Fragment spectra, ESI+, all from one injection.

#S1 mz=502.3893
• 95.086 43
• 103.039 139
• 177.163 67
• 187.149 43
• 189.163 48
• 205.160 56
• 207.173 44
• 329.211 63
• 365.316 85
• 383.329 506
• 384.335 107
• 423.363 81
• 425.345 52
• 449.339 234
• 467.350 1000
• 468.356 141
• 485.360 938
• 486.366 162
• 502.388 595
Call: Tentative composition C31H52NO4+. It comes off at 726 s.
Annotated peaks: 95.086 C7H11+; 103.039 C4H7O3+; 177.163 C13H21+; 187.149 C14H19+; 205.160 C14H21O+; 207.173 C14H23O+; 329.211 C21H29O3+; 365.316 C27H41+; 383.329 C27H43O+; 423.363 C30H47O+; 425.345 C29H45O2+; 449.339 C31H45O2+; 467.350 C31H47O3+; 485.360 C31H49O4+; 502.388 C31H52NO4+ precursor

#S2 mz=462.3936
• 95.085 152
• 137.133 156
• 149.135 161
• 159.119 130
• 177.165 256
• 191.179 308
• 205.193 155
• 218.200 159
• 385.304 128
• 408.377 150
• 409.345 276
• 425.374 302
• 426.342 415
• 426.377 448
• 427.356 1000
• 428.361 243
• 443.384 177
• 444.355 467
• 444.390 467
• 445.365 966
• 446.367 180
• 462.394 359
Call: Tentative composition C29H52NO3+. It comes off at 729 s.
Annotated peaks: 95.085 C7H11+; 137.133 C10H17+; 177.165 C13H21+; 205.193 C15H25+; 409.345 C29H45O+; 426.377 C29H48NO+; 427.356 C29H47O2+; 445.365 C29H49O3+; 462.394 C29H52NO3+ precursor

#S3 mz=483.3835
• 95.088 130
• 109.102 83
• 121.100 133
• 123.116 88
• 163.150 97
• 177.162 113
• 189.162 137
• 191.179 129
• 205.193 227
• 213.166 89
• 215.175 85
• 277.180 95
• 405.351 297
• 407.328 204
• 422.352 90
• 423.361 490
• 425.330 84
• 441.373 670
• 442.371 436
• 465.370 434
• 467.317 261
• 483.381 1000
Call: Tentative composition C32H51O3+. It comes off at 731 s.
Annotated peaks: 109.102 C8H13+; 177.162 C13H21+; 205.193 C15H25+; 213.166 C16H21+; 277.180 C17H25O3+; 405.351 C30H45+; 407.328 C29H43O+; 423.361 C30H47O+; 441.373 C30H49O2+; 465.370 C32H49O2+; 483.381 C32H51O3+ precursor

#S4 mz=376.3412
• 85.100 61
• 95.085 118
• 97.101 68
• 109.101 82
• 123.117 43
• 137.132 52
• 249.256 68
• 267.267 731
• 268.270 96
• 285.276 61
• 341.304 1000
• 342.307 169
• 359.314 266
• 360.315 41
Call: Likely the lipid MG 18:0 (C21H42O4, [M+NH4]+). It comes off at 734 s.
Annotated peaks: 85.100 C6H13+; 95.085 C7H11+; 97.101 C7H13+; 109.101 C8H13+; 137.132 C10H17+; 249.256 C18H33+; 267.267 C18H35O+; 285.276 C18H37O2+; 341.304 C21H41O3+; 359.314 C21H43O4+

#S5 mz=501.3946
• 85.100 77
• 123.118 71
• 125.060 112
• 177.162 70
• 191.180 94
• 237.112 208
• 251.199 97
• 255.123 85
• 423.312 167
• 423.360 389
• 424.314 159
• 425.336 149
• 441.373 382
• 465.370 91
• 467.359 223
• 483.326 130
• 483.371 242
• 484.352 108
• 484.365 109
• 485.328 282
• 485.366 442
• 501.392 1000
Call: Ion formula C32H53O4+; adduct and structure open. A better scan would help confirm this. It comes off at 735 s.
Annotated peaks: 85.100 C6H13+; 125.060 C7H9O2+; 177.162 C13H21+; 237.112 C13H17O4+; 251.199 C16H27O2+; 423.360 C30H47O+; 425.336 C29H45O2+; 441.373 C30H49O2+; 465.370 C32H49O2+; 485.366 C31H49O4+; 501.392 C32H53O4+ precursor

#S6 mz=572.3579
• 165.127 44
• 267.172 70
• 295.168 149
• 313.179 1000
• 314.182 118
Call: Tentative composition C33H50NO7+. It comes off at 737 s.
Annotated peaks: 165.127 C11H17O+; 267.172 C19H23O+; 295.168 C20H23O2+; 313.179 C20H25O3+

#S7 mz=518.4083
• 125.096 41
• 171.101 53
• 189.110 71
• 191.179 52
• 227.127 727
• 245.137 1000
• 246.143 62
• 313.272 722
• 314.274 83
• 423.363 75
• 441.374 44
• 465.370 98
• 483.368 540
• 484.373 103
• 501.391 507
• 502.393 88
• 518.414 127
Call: Tentative composition C28H56NO7+. It comes off at 737 s.
Annotated peaks: 125.096 C8H13O+; 171.101 C9H15O3+; 189.110 C9H17O4+; 227.127 C12H19O4+; 245.137 C12H21O5+; 313.272 C19H37O3+; 483.368 C28H51O6+

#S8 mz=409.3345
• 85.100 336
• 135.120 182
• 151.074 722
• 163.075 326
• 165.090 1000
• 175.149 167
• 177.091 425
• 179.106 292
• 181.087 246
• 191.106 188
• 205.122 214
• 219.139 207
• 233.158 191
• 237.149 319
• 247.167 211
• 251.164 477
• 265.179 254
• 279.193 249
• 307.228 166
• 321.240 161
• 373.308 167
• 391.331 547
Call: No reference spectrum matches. No confident formula. Low-mass fragments fit 85.100 C6H13+. It comes off at 738 s.

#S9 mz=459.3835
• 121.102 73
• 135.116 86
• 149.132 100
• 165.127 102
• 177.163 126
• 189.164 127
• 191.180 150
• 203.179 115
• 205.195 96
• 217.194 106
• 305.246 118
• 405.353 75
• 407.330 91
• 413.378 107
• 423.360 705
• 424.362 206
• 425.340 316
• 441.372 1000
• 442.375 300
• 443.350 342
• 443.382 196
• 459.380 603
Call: Ion C30H51O3+, likely [M+H]+ of C30H50O3; structure open. A better scan would help confirm this. It comes off at 741 s.
Annotated peaks: 165.127 C11H17O+; 177.163 C13H21+; 205.195 C15H25+; 217.194 C16H25+; 305.246 C20H33O2+; 405.353 C30H45+; 407.330 C29H43O+; 413.378 C29H49O+; 423.360 C30H47O+; 425.340 C29H45O2+; 441.372 C30H49O2+; 443.350 C29H47O3+; 459.380 C30H51O3+ precursor

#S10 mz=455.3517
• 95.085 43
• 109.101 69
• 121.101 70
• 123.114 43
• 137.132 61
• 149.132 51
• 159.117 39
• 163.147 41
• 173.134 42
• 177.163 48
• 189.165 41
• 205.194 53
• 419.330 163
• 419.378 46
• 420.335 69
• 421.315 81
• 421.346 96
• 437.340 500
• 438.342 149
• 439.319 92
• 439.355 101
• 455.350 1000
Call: Ion C30H47O3+, likely [M+H]+ of C30H46O3; structure open. It comes off at 742 s.
Annotated peaks: 95.085 C7H11+; 109.101 C8H13+; 137.132 C10H17+; 159.117 C12H15+; 177.163 C13H21+; 205.194 C15H25+; 419.330 C30H43O+; 437.340 C30H45O2+; 439.319 C29H43O3+; 455.350 C30H47O3+ precursor

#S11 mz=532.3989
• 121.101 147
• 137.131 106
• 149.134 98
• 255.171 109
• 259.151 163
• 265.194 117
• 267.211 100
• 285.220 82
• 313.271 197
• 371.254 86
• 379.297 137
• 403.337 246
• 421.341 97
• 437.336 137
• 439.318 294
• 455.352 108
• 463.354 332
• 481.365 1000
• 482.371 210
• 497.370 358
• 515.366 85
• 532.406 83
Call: Ion C32H54NO5+, likely [M+NH4]+ of C32H50O5; structure open. It comes off at 742 s.

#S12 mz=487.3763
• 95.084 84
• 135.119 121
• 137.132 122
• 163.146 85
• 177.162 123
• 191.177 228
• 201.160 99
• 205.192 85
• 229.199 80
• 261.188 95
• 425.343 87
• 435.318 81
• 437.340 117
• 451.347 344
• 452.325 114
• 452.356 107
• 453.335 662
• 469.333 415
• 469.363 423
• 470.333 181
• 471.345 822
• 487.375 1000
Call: Tentative composition C31H51O4+. It comes off at 744 s.
Annotated peaks: 95.084 C7H11+; 137.132 C10H17+; 177.162 C13H21+; 205.192 C15H25+; 425.343 C29H45O2+; 437.340 C30H45O2+; 453.335 C30H45O3+; 469.363 C31H49O3+; 471.345 C30H47O4+; 487.375 C31H51O4+ precursor

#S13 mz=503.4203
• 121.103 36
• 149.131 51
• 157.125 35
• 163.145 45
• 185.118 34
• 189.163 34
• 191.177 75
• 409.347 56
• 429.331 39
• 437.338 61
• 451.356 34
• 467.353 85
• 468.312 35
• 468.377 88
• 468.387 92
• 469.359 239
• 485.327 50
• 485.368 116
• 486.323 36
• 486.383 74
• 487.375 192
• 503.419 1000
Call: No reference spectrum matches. No confident formula. It comes off at 747 s.

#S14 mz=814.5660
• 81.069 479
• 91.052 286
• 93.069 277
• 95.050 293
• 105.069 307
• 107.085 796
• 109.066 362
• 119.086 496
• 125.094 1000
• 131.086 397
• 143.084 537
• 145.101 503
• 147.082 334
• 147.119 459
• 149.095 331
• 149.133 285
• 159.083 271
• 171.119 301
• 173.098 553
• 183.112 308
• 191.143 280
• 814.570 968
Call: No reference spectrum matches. No confident formula. It comes off at 751 s.

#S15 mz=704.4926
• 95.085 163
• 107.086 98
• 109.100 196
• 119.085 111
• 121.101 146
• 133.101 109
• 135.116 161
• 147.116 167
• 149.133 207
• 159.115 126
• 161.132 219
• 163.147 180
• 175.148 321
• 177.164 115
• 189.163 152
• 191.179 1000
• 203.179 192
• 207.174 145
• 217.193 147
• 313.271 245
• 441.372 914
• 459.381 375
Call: Ion C37H70NO11+, likely [M+NH4]+ of C37H66O11; structure open. It comes off at 752 s.
Annotated peaks: 95.085 C7H11+; 107.086 C8H11+; 109.100 C8H13+; 119.085 C9H11+; 133.101 C10H13+; 147.116 C11H15+; 159.115 C12H15+; 175.148 C13H19+; 177.164 C13H21+; 207.174 C14H23O+; 217.193 C16H25+; 313.271 C19H37O3+

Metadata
Source given for the study: eudicotyledons
Acquired on: Maxis II q-TOF
Preparation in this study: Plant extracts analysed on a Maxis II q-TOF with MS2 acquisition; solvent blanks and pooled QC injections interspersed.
Dataset: Various plant parts
Keywords: Euphorbia, LC-MS
